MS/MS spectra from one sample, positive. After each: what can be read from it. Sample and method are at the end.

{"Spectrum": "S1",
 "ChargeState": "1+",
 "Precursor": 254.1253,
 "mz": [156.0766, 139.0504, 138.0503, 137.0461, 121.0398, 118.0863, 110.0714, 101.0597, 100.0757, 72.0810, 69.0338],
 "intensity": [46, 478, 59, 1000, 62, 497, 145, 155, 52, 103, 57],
 "label": ["C6H10N3O2+ (loss of C4H6N2O)", "C6H7N2O2+", "", "C5H5N4O+", "C6H5N2O+", "C5H12NO2+", "C5H8N3+", "C5H9O2+", "C5H10NO+", "C4H10N+", "C4H5O+"]}
ID: [M+NH4]+ of C10H12N4O3; probably Didanosine, O=c1nc[nH]c2c1ncn2C1CCC(CO)O1 or a near isomer. (p = 0.72). Retention time: 25 s.
Possible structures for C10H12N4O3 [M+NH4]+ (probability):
- Didanosine, O=c1nc[nH]c2c1ncn2C1CCC(CO)O1: 0.45
- other: 0.55

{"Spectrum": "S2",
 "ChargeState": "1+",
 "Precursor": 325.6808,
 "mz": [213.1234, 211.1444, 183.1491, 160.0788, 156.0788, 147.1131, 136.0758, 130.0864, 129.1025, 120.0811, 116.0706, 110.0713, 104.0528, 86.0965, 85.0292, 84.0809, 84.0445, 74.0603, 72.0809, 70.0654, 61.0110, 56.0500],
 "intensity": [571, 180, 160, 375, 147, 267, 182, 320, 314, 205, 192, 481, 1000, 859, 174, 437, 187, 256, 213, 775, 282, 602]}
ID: Fragments with one fitting formula: 120.0811 C8H10N+, 116.0706 C5H10NO2+, 86.0965 C5H12N+, 85.0292 C4H5O2+, 84.0809 C5H10N+, 84.0445 C4H6NO+, 74.0603 C3H8NO+, 72.0809 C4H10N+, 70.0654 C4H8N+, 56.0500 C3H6N+. No confident formula. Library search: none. Retention time: 42 s.

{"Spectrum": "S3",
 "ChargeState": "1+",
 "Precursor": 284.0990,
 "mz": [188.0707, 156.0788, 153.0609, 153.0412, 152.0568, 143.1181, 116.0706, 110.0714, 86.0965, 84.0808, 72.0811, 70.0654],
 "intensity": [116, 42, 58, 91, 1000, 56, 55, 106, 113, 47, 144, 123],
 "label": ["", "", "", "C5H5N4O2+", "C5H6N5O+", "", "C5H10NO2+", "C5H8N3+", "", "C5H10N+", "C4H10N+", "C4H8N+"]}
ID: [M+H]+ of C10H13N5O5; best candidate, uncertain: Guanosine, Nc1nc2c(ncn2C2OC(CO)C(O)C2O)c(=O)[nH]1. (p = 0.64). Retention time: 46 s.
Possible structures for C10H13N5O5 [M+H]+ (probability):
- Guanosine, Nc1nc2c(ncn2C2OC(CO)C(O)C2O)c(=O)[nH]1: 0.64
- other: 0.36

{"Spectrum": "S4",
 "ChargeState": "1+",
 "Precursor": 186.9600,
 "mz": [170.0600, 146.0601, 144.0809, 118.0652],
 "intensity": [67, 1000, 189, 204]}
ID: No confident formula. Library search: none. Retention time: 56 s.

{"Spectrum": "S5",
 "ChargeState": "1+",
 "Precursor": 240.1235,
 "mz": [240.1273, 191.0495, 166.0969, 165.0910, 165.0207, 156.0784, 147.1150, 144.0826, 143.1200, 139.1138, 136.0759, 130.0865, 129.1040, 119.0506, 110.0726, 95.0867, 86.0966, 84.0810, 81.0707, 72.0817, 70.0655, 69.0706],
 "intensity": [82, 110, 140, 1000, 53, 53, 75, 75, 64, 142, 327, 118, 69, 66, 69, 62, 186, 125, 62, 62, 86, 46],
 "label": ["", "", "", "C10H13O2+ (loss of C2H5NO2)", "", "", "", "", "", "", "C8H10NO+", "C6H12NO2+", "", "", "", "C7H11+", "C5H12N+", "C5H10N+", "C6H9+", "C4H10N+", "C4H8N+", "C5H9+"]}
ID: C12H18NO4+; most likely C12H17NO4 as [M+H]+. No structure assigned. (p = 0.88). Retention time: 70 s.

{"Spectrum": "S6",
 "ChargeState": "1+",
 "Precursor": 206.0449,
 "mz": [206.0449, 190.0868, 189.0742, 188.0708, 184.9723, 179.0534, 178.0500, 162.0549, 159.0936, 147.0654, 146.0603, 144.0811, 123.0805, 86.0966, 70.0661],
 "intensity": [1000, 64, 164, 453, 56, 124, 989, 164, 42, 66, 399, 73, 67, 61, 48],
 "label": ["C10H8NO4+ precursor", "", "", "", "", "", "C9H8NO3+ (loss of CO)", "C9H8NO2+ (loss of CO2)", "", "", "", "", "", "", ""]}
ID: Likely xanthurenic acid, O=C(O)c1cc(O)c2cccc(O)c2n1 (C10H7NO4, [M+H]+). (p = 0.73). Retention time: 94 s.
Possible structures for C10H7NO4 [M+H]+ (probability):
- xanthurenic acid, O=C(O)c1cc(O)c2cccc(O)c2n1: 0.73
- other: 0.27

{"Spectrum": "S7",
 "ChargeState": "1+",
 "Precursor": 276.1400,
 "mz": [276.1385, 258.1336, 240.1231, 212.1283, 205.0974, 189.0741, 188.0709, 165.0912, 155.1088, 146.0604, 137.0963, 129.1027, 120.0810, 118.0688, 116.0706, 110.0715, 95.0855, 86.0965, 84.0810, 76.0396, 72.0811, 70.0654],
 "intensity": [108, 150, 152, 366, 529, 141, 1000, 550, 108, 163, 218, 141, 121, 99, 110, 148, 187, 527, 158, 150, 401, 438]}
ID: Fragments with one fitting formula: 120.0810 C8H10N+, 95.0855 C7H11+, 86.0965 C5H12N+, 84.0810 C5H10N+, 76.0396 C2H6NO2+, 72.0811 C4H10N+, 70.0654 C4H8N+. No confident formula. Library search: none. Retention time: 105 s.

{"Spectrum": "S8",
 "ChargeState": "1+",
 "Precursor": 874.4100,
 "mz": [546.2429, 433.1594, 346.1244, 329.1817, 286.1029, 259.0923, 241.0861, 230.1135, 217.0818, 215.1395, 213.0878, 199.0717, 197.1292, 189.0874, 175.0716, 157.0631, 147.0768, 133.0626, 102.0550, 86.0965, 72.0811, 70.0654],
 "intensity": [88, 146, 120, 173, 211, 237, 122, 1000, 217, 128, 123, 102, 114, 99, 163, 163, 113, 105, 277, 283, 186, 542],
 "label": ["", "", "", "", "", "", "C15H13O3+", "", "", "C10H19N2O3+", "", "", "C10H17N2O2+", "", "", "", "C5H11N2O3+", "", "C4H8NO2+", "C5H12N+", "C4H10N+", "C4H8N+"]}
ID: C36H60N9O16+; most likely C36H59N9O16 as [M+H]+. No structure assigned. (p = 0.89). Retention time: 122 s.

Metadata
Sample origin: Mus musculus
Mass spectrometer: Q Exactive
Sample metadata: genotype: Ldlr knockout; method: RPLC positive mode Q Exactive; time: age 11 weeks; medium: high-fat diet; material: feces; treatment: air (control); health: healthy
Dataset: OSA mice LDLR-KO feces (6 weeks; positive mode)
